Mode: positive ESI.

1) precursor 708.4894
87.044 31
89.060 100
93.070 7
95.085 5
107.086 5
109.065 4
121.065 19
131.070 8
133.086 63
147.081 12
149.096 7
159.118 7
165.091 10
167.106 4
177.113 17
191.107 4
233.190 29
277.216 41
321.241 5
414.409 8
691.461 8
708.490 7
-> Peaks explained: 277.216 C18H29O2+, 233.190 C16H25O+, 133.086 C6H13O3+, 121.065 C8H9O+, 89.060 C4H9O2+, 87.044 C4H7O2+. [M+NH4]+ of C36H66O12; best candidate, uncertain: Octoxynol-11, CC(C)(C)CC(C)(C)c1ccc(OCCOCCOCCOCCOCCOCCOCCOCCOCCOCCOCCO)cc1. RT = 627 s.
Chance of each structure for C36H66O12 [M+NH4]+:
  Octoxynol-11, CC(C)(C)CC(C)(C)c1ccc(OCCOCCOCCOCCOCCOCCOCCOCCOCCOCCOCCO)cc1, p=57%
  CCCCCCCCc1ccc(OCCOCCOCCOCCOCCOCCOCCOCCOCCOCCOCCO)cc1, p=8%
  other, p=35%

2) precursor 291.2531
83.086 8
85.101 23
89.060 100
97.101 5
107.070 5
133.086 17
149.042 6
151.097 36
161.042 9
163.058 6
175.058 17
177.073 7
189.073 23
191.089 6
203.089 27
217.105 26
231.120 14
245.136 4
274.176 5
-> Tentatively 2-[2-(2-decoxyethoxy)ethoxy]ethanol, CCCCCCCCCCOCCOCCOCCO or a related isomer (C16H34O4, [M+H]+). Likely class: Organooxygen compounds. RT = 626 s.
Chance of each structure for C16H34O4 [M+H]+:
  2-[2-(2-decoxyethoxy)ethoxy]ethanol, CCCCCCCCCCOCCOCCOCCO, p=54%
  2-[2-[2-(8-methylnonoxy)ethoxy]ethoxy]ethanol, CC(C)CCCCCCCOCCOCCOCCO, p=7%
  2-[2-[2-(3-methylnonoxy)ethoxy]ethoxy]ethanol, CCCCCCC(C)CCOCCOCCOCCO, p=3%
  2-[2-[2-(7-methylnonoxy)ethoxy]ethoxy]ethanol, CCC(C)CCCCCCOCCOCCOCCO, p=3%
  other, p=33%

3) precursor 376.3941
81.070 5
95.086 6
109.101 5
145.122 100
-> By mass alone: 145.122 C8H17O2+, 109.101 C8H13+, 95.086 C7H11+. RT = 625 s

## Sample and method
Source given for the study: environmental samples
Mass spectrometer: Q Exactive
Study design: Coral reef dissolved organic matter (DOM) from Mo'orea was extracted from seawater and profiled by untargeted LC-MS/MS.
Setting: coral reef, Mo'orea
Method: Q Exactive LC-MS/MS, PPL extract
Material: seawater DOM (PPL extract)
Data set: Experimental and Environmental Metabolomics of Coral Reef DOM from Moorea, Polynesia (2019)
